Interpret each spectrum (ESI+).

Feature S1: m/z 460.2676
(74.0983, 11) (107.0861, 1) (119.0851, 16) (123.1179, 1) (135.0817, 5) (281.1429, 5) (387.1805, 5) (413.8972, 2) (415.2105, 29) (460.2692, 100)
Ion formula probably C26H38NO6+. Confidence 0.59. RT 0.5 min.
Fragment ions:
- 460.2692 C26H38NO6+ precursor
- 415.2105 C24H31O6+
- 387.1805 C22H27O6+
- 281.1429 C18H19NO2+•
- 123.1179 C9H15+
- 119.0851 C9H11+
- 107.0861 C8H11+

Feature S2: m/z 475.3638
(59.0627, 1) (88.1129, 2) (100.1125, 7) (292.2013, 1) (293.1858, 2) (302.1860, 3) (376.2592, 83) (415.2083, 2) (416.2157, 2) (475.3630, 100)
Small ions: 100.1125 C6H14N+. Tentative formulas, best first: C27H47N4O3+ (79% of fragment height). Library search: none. RT 0.6 min.

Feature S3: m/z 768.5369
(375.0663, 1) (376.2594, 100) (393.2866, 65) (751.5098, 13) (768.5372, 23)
Ion formula probably C42H70N7O6+. This ion alone may not settle the call. Confidence 0.71. RT 0.7 min.
Fragment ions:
- 768.5372 C42H70N7O6+ precursor
- 751.5098 C42H67N6O6+
- 393.2866 C21H37N4O3+
- 376.2594 C21H34N3O3+

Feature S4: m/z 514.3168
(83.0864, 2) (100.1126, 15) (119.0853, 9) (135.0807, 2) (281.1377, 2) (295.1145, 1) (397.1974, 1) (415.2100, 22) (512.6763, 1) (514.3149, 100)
Tentative formulas, best first: C30H44NO6+ (84% of fragment height). Under C30H44NO6+: peaks explained: 415.2100 C24H31O6+, 281.1377 C15H21O5+, 135.0807 C9H11O+, 119.0853 C9H11+, 100.1126 C6H14N+, 83.0864 C6H11+. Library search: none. RT 0.7 min.

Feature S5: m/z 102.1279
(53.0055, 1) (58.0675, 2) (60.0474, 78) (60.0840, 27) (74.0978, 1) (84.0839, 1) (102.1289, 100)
Ion formula probably C6H16N+. RT 0.9 min.

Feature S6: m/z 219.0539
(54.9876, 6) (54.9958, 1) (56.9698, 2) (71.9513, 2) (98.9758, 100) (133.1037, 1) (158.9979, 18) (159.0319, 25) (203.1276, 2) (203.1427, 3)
Likely metal adduct ion. Confidence 0.60. RT 0.9 min.

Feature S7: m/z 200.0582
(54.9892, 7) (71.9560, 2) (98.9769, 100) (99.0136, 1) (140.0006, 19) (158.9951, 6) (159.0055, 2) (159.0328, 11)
Probably not a sample metabolite as such: calcium adduct ion, CaC7H14NO3+. Confidence 0.58. RT 1.1 min.

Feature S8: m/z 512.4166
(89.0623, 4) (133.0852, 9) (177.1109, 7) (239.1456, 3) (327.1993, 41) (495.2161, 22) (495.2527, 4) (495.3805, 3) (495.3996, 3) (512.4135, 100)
Ion formula probably C26H58NO8+. A better scan would help confirm this. Confidence 0.71. RT 1.2 min.
Candidates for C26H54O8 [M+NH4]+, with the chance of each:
- Dodecylheptaglycol, CCCCCCCCCCCCOCCOCCOCCOCCOCCOCCOCCO 24%
- something else 76%
Fragment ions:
- 512.4135 C26H58NO8+ precursor
- 327.1993 C14H31O8+
- 177.1109 C8H17O4+
- 133.0852 C6H13O3+

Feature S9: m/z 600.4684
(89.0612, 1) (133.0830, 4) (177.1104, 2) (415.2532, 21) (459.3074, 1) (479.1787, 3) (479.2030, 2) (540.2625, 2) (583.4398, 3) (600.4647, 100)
[M+NH4]+ of C30H62O10; a weak lead is Polidocanol, CCCCCCCCCCCCOCCOCCOCCOCCOCCOCCOCCOCCOCCO or something close to it. A better scan would help confirm this. Confidence 0.54. RT 1.4 min.
Candidates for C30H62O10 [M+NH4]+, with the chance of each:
- Polidocanol, CCCCCCCCCCCCOCCOCCOCCOCCOCCOCCOCCOCCOCCO 54%
- something else 46%
Fragment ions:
- 600.4647 C30H66NO10+ precursor
- 583.4398 C30H63O10+
- 415.2532 C18H39O10+

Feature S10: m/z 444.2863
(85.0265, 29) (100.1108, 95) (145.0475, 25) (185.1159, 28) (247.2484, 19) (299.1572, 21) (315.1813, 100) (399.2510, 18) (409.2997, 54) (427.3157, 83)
Small ions: 100.1108 C6H14N+. No formula scored well. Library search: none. RT 1.6 min.

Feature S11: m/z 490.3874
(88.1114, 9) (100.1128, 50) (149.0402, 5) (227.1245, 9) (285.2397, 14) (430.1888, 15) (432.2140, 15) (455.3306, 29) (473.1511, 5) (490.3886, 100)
Ion formula probably C30H52NO4+. A better scan would help confirm this. RT 1.6 min.

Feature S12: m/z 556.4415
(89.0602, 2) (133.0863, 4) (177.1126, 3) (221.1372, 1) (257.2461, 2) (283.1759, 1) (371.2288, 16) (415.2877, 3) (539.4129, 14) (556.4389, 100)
[M+NH4]+ of C28H58O9; a weak lead is Octaethylene glycol monododecyl ether, CCCCCCCCCCCCOCCOCCOCCOCCOCCOCCOCCOCCO or something close to it. Confidence 0.51. RT 1.7 min.
Candidates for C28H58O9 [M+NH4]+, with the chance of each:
- Octaethylene glycol monododecyl ether, CCCCCCCCCCCCOCCOCCOCCOCCOCCOCCOCCOCCO 41%
- something else 59%
Fragment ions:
- 556.4389 C28H62NO9+ precursor
- 539.4129 C28H59O9+
- 371.2288 C16H35O9+
- 283.1759 C12H27O7+
- 257.2461 C16H33O2+
- 221.1372 C10H21O5+
- 177.1126 C8H17O4+
- 133.0863 C6H13O3+
- 89.0602 C4H9O2+

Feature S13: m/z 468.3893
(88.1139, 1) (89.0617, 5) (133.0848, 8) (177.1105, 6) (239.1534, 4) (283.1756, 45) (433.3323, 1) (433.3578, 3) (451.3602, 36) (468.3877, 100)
[M+NH4]+ of C24H50O7; a weak lead is Hexaethylene glycol monododecyl ether, CCCCCCCCCCCCOCCOCCOCCOCCOCCOCCO or something close to it. Confidence 0.51. RT 1.8 min.
Candidates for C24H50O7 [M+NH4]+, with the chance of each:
- Hexaethylene glycol monododecyl ether, CCCCCCCCCCCCOCCOCCOCCOCCOCCOCCO 27%
- CCCCCCCCCCC(C)OCCOCCOCCOCCOCCOCCO (in silico) 4%
- CCCCCCCC(CCCC)OCCOCCOCCOCCOCCOCCO 3%
- something else 66%
Fragment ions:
- 468.3877 C24H54NO7+ precursor
- 451.3602 C24H51O7+
- 283.1756 C12H27O7+

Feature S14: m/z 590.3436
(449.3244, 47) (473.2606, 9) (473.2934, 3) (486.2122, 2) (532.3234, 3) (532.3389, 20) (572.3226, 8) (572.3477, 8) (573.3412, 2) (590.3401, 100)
Tentatively the lipid PE 24:2;O2 (C29H54NO10P, [M+H-H2O]+). Confidence 0.52. RT 1.9 min.
Fragment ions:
- 590.3401 C29H53NO9P+ precursor
- 532.3389 C27H51NO7P+
- 449.3244 C27H45O5+

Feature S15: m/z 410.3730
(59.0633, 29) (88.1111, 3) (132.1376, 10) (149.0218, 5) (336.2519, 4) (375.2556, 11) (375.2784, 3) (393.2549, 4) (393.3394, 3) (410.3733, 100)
Small ions: 132.1376 C7H18NO+, 88.1111 C5H14N+. No formula scored well. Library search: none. RT 2.0 min.

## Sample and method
Sample origin: Mus musculus
Genotype: db/db
Enos background: +/+
Health: diabetic
Material: retina
Title: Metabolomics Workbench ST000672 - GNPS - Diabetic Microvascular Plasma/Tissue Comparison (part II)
